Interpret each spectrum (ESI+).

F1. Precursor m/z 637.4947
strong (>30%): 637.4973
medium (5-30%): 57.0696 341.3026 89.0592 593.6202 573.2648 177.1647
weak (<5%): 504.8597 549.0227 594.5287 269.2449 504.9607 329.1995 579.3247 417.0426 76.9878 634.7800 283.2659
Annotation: Low-mass fragments fit 89.0592 C4H9O2+, 57.0696 C4H9+. Commonly read as 89.0592 (polyethylene glycol unit), though other structures fit. No confident formula. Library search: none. It comes off at 211 s.

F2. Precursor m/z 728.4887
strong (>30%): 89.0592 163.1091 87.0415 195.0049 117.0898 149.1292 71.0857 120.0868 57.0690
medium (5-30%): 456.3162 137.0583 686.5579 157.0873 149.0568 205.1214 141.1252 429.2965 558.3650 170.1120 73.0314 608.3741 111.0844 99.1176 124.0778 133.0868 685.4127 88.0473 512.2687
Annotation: Low-mass fragments fit 99.1176 C7H15+, 89.0592 C4H9O2+, 71.0857 C5H11+, 57.0690 C4H9+. Commonly read as 89.0592 (polyethylene glycol unit), though other structures fit. No confident formula. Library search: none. It comes off at 188 s.

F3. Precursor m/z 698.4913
strong (>30%): 681.4715 [C42H65O7+] 682.4720 [C41H64NO7+] 119.0854 [C9H11+]
medium (5-30%): 698.4947 [C42H68NO7+ (precursor)] 683.4752 120.0889 684.4871 [C41H66NO7+]
weak (<5%): 562.3658 547.4299 547.3981 548.4009 562.3885 413.3249 111.0430 237.1457 561.3657 111.1194
Annotation: Tentative composition C42H68NO7+. It comes off at 198 s.

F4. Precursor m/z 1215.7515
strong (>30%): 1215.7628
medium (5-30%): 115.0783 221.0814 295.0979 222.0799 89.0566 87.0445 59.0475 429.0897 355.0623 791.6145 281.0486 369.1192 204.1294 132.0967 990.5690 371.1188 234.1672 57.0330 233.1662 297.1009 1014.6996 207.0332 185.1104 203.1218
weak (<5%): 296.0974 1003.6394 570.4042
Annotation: Low-mass fragments fit 87.0445 C4H7O2+, 59.0475 C3H7O+, 57.0330 C3H5O+. No confident formula. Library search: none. It comes off at 208 s.

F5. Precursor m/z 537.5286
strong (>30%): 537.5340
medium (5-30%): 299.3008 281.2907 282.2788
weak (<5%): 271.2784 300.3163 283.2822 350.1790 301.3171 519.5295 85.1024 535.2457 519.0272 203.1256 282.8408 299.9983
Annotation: Composition C34H69N2O2+; not identified further. A better scan would help confirm this. It comes off at 218 s.

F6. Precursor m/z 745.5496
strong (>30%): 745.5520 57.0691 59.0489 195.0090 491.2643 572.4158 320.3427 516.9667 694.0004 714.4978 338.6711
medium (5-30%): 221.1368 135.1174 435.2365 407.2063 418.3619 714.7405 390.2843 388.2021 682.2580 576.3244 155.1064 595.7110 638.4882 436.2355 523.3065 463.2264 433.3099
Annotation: Low-mass fragments fit 135.1174 C10H15+, 59.0489 C3H7O+, 57.0691 C4H9+. No confident formula. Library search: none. It comes off at 215 s.

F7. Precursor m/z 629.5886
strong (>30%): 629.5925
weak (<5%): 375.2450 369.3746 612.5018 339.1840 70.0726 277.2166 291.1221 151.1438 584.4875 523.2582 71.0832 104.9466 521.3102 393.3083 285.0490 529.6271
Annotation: Tentative composition C39H78N2NaO2+. This ion alone may not settle the call. It comes off at 203 s.

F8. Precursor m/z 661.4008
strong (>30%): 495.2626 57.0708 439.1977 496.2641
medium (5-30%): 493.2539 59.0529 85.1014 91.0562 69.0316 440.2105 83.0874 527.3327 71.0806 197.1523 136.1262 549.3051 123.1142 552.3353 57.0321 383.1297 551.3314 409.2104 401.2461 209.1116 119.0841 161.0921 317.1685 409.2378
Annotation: Low-mass fragments fit 85.1014 C6H13+, 57.0708 C4H9+, 57.0321 C3H5O+. No confident formula. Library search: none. It comes off at 189 s.

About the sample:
Organism or sample type: Antarctic bacteria
MS platform: Agilent QTOF
Medium: SCA
Treatment: untreated control
Project: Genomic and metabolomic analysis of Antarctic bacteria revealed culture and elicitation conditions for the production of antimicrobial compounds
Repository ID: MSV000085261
